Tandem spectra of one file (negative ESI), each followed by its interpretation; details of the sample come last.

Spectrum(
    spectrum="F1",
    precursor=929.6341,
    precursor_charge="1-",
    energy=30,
    ms2=[(191.0717, 23), (218.2591, 26), (249.8321, 21), (251.7291, 20), (279.2384, 22), (281.2475, 61, "C18H33O2-"), (282.2523, 28), (464.3137, 100, "C23H47NO6P-"), (590.0822, 21), (742.4153, 21), (868.1612, 23)]
)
Best ion formula, uncertain: C46H95N2O12P2-. Another ion of the same compound would help confirm this. The spectrum may be mixed. RT = 4.5 min

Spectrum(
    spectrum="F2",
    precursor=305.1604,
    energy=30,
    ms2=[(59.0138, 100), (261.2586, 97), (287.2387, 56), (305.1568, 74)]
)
Best ion formula, uncertain: C14H25O7-. This scan alone may not settle the call. The spectrum may be mixed. RT = 4.5 min

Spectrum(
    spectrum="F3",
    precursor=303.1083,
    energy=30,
    ms2=[(57.0347, 21, "C3H5O-"), (59.0140, 100, "C2H3O2-"), (87.0086, 28, "C3H3O3-"), (104.8520, 20), (111.9691, 19), (113.0606, 30, "C6H9O2-"), (185.0814, 30, "C9H13O4-"), (303.1093, 28, "C13H19O8- precursor")]
)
Best ion formula, uncertain: C13H19O8-. The spectrum may be mixed. RT = 4.5 min

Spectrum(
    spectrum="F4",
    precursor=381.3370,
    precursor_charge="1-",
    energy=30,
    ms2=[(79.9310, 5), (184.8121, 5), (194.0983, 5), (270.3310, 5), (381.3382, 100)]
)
Best ion formula, uncertain: C24H45O3-. This scan alone may not settle the call. RT = 4.6 min

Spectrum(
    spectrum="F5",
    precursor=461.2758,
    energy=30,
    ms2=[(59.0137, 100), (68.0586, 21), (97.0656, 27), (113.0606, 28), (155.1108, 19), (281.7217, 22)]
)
Tentative formulas, best first: C24H45O4S2- (score 0.14, explains 60%); C23H41O9- (score 0.11, explains 60%). The spectrum may be mixed. RT = 4.5 min

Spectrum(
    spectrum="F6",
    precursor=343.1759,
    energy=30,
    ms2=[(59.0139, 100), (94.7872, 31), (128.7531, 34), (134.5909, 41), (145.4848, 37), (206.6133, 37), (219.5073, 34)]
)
Ion formula C17H27O7-; adduct and structure open. This scan alone may not settle the call. Much of the strong signal is not assigned to this ion. The spectrum may be mixed. RT = 4.5 min

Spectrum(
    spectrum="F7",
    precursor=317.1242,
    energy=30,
    ms2=[(57.0346, 43, "C3H5O-"), (59.0138, 100, "C2H3O2-"), (71.0609, 20), (87.0086, 59, "C3H3O3-"), (95.0504, 18, "C6H7O-"), (97.0659, 25, "C6H9O-"), (99.0450, 95, "C5H7O2-"), (113.0608, 22, "C6H9O2-"), (124.9879, 18), (143.0714, 38, "C7H11O3-"), (169.0882, 23), (170.9290, 18), (317.1208, 39, "C14H21O8- precursor")]
)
Best ion formula, uncertain: C14H21O8-. The spectrum may be mixed. RT = 4.5 min

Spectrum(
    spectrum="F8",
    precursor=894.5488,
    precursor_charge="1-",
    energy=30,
    ms2=[(152.9954, 9, "C3H6O5P-"), (168.0438, 14, "C4H11NO4P-"), (179.1091, 6), (223.1337, 9, "C13H19O3-"), (224.0704, 6), (257.2289, 19), (277.2180, 15, "C18H29O2-"), (279.2304, 6), (281.2505, 6), (293.2126, 77, "C18H29O3-"), (301.2174, 100, "C20H29O2-"), (302.2233, 8), (303.2346, 8), (317.2109, 6), (732.4280, 12)]
)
[M+CH3COO]- of C46H78NO10P; a weak lead is CCCCCC=CCC=CCC=CC=CC(O)CCCC(=O)OC(COC(=O)CCCCCCCCc1oc(CCC)c(C)c1C)COP(=O)([O-])OCC[N+](C)(C)C or something close to it. Likely class: Glycerophospholipids. RT = 4.5 min

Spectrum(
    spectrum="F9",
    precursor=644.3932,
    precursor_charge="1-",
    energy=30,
    ms2=[(83.0499, 69, "C5H7O-"), (114.0765, 13), (137.0976, 54, "C9H13O-"), (181.0873, 93, "C10H13O3-"), (202.8499, 15), (283.2637, 100, "C18H35O2-"), (300.1875, 15, "C23H24-•"), (480.3097, 16, "C23H47NO7P-"), (617.4388, 17)]
)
A weak lead: PE 28:3;O, C33H60NO9P, [M-H]-. This scan alone may not settle the call. RT = 4.5 min

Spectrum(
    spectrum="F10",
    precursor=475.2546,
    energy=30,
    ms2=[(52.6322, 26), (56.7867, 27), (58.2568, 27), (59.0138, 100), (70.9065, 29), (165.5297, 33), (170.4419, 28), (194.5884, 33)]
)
Best ion formula, uncertain: C23H39O10-. This scan alone may not settle the call. Much of the strong signal is not assigned to this ion. The spectrum may be mixed. RT = 4.5 min

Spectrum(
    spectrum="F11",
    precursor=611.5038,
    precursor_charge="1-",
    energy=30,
    ms2=[(133.1686, 15), (251.2222, 12), (305.2476, 100, "C20H33O2-"), (370.1596, 14), (470.9120, 12), (533.9467, 14)]
)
Best ion formula, uncertain: C40H67O4-. RT = 4.5 min

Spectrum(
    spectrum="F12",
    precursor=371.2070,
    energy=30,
    ms2=[(59.0139, 100, "C2H3O2-"), (87.0088, 51, "C3H3O3-"), (97.0661, 27, "C6H9O-"), (146.9611, 23), (162.8687, 23), (223.1841, 23), (267.8195, 24), (337.2752, 40)]
)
Best ion formula, uncertain: C19H31O7-. The spectrum may be mixed. RT = 4.5 min

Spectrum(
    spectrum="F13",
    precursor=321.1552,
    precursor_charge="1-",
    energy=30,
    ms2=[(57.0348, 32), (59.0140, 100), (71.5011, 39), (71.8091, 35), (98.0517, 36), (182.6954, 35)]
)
Ion formula C14H25O8-; adduct and structure open. Much of the strong signal is not assigned to this ion. RT = 4.5 min

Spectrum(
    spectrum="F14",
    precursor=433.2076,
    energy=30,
    ms2=[(50.1369, 16), (51.2310, 16), (59.0137, 100, "C2H3O2-"), (152.8376, 15), (219.0516, 75, "C8H11O7-")]
)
Best ion formula, uncertain: C20H33O10-. RT = 4.5 min

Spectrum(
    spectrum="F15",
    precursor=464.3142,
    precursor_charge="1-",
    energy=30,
    ms2=[(61.9881, 11), (78.9589, 33, "O3P-"), (101.1064, 6), (128.0106, 6), (140.0115, 100, "C2H7NO4P-"), (196.0385, 22, "C5H11NO5P-"), (197.0438, 7), (198.0443, 8), (294.0723, 8), (405.2783, 79, "C21H42O5P- (loss of C2H5NO)"), (423.2905, 7)]
)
Best ion formula, uncertain: C23H47NO6P-. Likely class: Glycerophospholipids. RT = 4.5 min

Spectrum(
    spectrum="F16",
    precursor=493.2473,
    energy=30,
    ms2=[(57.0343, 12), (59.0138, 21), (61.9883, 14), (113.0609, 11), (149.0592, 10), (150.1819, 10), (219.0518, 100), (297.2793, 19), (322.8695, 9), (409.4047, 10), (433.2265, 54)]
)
Losses from the precursor: C2H4O2 to 433.2265. The spectrum may be mixed. RT = 4.5 min

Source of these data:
Sample origin: Caenorhabditis elegans
MS platform: Thermo Orbitrap ID-X Tribrid
Method: negative mode lipidomics, C18
Genotype: wild type
Material: whole worms (day 1 adults)
Time: day 1 adult
Medium: NGM plates with OP50, 51 mM NaCl
This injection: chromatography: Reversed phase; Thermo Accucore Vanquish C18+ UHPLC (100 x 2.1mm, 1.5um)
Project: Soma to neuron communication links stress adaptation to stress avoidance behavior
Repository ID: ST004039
